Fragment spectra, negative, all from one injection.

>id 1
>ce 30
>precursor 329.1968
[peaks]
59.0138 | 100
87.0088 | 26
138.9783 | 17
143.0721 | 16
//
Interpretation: Ion formula probably C17H29O6-. The spectrum may be mixed. RT 720 s.
Assigned peaks: 143.0721 C7H11O3-; 87.0088 C3H3O3-; 59.0138 C2H3O2-

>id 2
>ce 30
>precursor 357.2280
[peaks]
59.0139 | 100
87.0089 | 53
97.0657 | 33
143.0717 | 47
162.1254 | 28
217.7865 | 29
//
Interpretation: Ion formula probably C19H33O6-. The spectrum may be mixed. RT 730 s.
Assigned peaks: 143.0717 C7H11O3-; 97.0657 C6H9O-; 87.0089 C3H3O3-; 59.0139 C2H3O2-

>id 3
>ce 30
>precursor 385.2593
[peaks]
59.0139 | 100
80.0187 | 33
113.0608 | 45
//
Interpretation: Ion formula probably C21H37O6-. The spectrum may be mixed. RT 733 s.
Assigned peaks: 113.0608 C6H9O2-; 59.0139 C2H3O2-

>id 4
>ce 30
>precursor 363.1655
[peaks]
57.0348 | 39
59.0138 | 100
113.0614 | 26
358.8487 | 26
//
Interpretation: Ion formula probably C16H27O9-. The spectrum may be mixed. RT 758 s.
Assigned peaks: 113.0614 C6H9O2-; 59.0138 C2H3O2-; 57.0348 C3H5O-

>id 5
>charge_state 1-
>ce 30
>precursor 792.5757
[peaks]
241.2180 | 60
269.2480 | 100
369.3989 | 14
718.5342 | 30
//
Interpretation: C42H83NO10P-; most likely C40H80NO8P as [M+CH3COO]-. No structure assigned. Class: Glycerophospholipids. RT 761 s.
Assigned peaks: 269.2480 C17H33O2-; 241.2180 C15H29O2-

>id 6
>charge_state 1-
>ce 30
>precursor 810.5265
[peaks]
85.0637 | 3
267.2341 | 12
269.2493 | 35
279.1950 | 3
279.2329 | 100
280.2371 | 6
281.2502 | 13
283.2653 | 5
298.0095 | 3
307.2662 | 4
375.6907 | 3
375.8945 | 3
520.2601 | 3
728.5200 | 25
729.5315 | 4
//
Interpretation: Ion formula probably C44H77NO10P-. This ion alone may not settle the call. RT 770 s.
Assigned peaks: 279.2329 C18H31O2-; 269.2493 C17H33O2-

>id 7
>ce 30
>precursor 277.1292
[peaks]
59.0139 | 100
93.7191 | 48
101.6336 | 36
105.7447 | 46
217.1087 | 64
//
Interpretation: Composition C12H21O7-; not identified further. The spectrum may be mixed. RT 784 s.
Assigned peaks: 217.1087 C10H17O5- loss of C2H4O2; 59.0139 C2H3O2-

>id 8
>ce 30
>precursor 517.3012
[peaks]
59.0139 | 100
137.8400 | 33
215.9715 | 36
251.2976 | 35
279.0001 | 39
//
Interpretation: Ion formula probably C26H45O10-. This ion alone may not settle the call. Much of the strong signal is not assigned to this ion. The spectrum may be mixed. RT 792 s.

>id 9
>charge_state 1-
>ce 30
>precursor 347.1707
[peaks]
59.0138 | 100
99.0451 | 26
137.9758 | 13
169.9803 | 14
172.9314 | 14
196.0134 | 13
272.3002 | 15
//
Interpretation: Ion formula probably C16H27O8-. RT 795 s.
Assigned peaks: 99.0451 C5H7O2-; 59.0138 C2H3O2-

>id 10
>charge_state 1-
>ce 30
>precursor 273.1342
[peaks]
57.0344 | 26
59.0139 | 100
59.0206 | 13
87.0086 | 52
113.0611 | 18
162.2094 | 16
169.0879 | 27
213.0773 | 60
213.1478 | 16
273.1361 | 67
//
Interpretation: Ranked ion formulas (unconfirmed): C13H21O6- (score 0.87, explains 67%). The first would be C13H22O6 as [M-H]-. Assuming C13H21O6-: fragment formulas: 213.0773 C10H13O5-, 169.0879 C9H13O3-, 113.0611 C6H9O2-, 87.0086 C3H3O3-, 59.0139 C2H3O2-, 57.0344 C3H5O-. RT 801 s.

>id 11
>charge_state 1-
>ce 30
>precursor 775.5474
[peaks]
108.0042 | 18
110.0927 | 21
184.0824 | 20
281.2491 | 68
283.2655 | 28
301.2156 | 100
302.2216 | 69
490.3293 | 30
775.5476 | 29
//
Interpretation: Composition C45H77NO7P-; not identified further. The selected precursor is its M+1 isotope peak. RT 826 s.

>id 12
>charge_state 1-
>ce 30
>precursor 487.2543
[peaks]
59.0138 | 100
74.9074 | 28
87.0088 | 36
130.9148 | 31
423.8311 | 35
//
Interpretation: Ion formula probably C24H39O10-. The spectrum may be mixed. RT 829 s.
Assigned peaks: 87.0088 C3H3O3-; 59.0138 C2H3O2-

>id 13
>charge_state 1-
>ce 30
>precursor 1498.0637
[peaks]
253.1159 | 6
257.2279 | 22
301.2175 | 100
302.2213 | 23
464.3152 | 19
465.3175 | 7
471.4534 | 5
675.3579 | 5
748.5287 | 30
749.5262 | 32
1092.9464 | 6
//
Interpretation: Ion formula probably C86H151N2O14P2-. Class: Glycerophospholipids. This ion alone may not settle the call. RT 829 s.
Assigned peaks: 471.4534 C28H59N2O3-; 464.3152 C23H47NO6P-; 257.2279 C19H29-

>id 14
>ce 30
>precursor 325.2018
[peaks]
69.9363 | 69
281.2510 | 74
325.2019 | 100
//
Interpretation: Ion formula probably C18H29O5-. This ion alone may not settle the call. The spectrum may be mixed. RT 829 s.

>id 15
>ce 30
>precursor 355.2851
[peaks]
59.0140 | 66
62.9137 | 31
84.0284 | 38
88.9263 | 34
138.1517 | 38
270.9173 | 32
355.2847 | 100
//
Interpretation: Ion formula probably C21H39O4-. Much of the strong signal is not assigned to this ion. The spectrum may be mixed. RT 830 s.

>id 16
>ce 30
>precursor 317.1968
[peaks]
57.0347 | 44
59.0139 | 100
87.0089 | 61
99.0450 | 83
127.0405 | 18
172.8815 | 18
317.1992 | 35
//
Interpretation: Not annotated. The spectrum may be mixed. RT 831 s.

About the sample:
Organism: Caenorhabditis elegans
Mass spectrometer: Thermo Orbitrap ID-X Tribrid
Method: negative mode lipidomics, C18
Medium: NGM plates with OP50, 51 mM NaCl
Genotype: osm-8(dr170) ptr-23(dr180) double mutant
Time: day 1 adult
Material: whole worms (day 1 adults)
Sample: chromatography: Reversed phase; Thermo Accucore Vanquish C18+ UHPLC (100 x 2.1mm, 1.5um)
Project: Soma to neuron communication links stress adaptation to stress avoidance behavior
